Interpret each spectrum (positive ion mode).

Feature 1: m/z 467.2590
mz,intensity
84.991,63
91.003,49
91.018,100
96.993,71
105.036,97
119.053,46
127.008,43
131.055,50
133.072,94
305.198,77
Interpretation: No confident formula. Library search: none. It comes off at 3.1 min.

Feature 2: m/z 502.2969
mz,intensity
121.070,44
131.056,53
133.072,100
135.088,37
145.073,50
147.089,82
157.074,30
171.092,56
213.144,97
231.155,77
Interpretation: Low-mass fragments fit 171.092 C11H11N2+. No confident formula. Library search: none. It comes off at 3.1 min.

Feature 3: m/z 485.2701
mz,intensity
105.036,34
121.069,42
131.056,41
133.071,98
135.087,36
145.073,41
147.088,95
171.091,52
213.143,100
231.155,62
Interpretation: Low-mass fragments fit 171.091 C11H11N2+. No confident formula. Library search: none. It comes off at 3.1 min.

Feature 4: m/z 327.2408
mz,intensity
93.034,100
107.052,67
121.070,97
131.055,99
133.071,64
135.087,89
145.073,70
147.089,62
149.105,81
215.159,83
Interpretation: Low-mass fragments fit 93.034 C6H5O+. No confident formula. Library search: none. It comes off at 3.2 min.

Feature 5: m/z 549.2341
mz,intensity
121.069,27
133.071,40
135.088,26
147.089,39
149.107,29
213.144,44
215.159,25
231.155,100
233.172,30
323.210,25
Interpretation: No confident formula. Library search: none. It comes off at 3.2 min.

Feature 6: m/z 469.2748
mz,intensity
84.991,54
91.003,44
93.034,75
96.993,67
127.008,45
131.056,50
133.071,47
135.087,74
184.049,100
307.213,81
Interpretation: Low-mass fragments fit 93.034 C6H5O+. No confident formula. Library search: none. It comes off at 3.2 min.

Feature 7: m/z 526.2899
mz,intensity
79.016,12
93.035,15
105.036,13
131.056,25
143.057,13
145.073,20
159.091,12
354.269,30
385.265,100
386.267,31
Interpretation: No confident formula. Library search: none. It comes off at 3.3 min.

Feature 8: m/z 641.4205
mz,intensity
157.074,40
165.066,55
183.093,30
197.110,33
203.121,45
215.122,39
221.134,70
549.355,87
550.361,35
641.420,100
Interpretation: No confident formula. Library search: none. It comes off at 3.3 min.

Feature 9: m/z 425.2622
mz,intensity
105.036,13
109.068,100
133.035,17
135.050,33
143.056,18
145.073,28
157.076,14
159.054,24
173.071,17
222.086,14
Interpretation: Low-mass fragments fit 157.076 C10H9N2+. No confident formula. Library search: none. It comes off at 3.4 min.

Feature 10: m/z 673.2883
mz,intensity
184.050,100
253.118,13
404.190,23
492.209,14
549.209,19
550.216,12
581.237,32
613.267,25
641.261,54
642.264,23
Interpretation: C36H41N4O9+; most likely C36H40N4O9 as [M+H]+. No structure assigned. It comes off at 3.6 min.
Peak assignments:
  184.050 C10H6N3O+
  253.118 C12H17N2O4+
  404.190 C16H28N4O8+•
  492.209 C34H26N3O+
  549.209 C29H31N3O8+•
  581.237 C30H35N3O9+•
  641.261 C35H37N4O8+ loss of CH4O

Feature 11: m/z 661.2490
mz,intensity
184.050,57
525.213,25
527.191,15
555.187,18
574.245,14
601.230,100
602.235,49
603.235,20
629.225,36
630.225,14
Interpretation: Tentative composition C31H42NaO14+. A better scan would help confirm this. It comes off at 3.6 min.
Peak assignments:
  184.050 C10H9NaO2+•
  525.213 C29H33O9+
  527.191 C28H31O10+
  555.187 C29H31O11+
  601.230 C31H37O12+ loss of H5NaO2

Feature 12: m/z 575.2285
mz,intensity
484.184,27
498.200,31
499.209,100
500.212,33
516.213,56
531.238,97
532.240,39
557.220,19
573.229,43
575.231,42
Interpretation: Losses from the precursor: CO2 to 531.238. Candidate ion formulas, none certain: C32H30F3N4O3+ 0.15. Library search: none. It comes off at 3.6 min.

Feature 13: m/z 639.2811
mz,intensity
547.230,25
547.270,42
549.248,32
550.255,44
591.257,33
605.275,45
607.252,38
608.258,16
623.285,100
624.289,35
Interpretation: Tentative composition C36H39N4O7+. A better scan would help confirm this. It comes off at 3.6 min.

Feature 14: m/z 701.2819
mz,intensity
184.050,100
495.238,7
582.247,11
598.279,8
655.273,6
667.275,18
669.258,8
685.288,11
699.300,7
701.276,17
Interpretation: Candidate ion formulas, none certain: C37H41N4O10+ 0.11. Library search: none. It comes off at 3.7 min.

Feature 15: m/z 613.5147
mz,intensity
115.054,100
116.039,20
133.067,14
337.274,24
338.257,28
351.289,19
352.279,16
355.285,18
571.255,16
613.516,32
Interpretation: Low-mass fragments fit 115.054 C9H7+. Candidate ion formulas, none certain: C35H69N2O6+ 0.08. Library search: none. It comes off at 3.8 min.

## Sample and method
Organism or sample type: Pseudo-nitzschia multistriata
MS platform: impact HD
Preparation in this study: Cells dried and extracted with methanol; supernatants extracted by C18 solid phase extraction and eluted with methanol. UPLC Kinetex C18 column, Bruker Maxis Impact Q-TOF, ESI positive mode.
Material: cells (endometabolome)
Dataset: Pseudo-nitzschia multistriata
Tags: Pseudo-nitzschia, Natural Products, Endometabolome, Exometabolome
MassIVE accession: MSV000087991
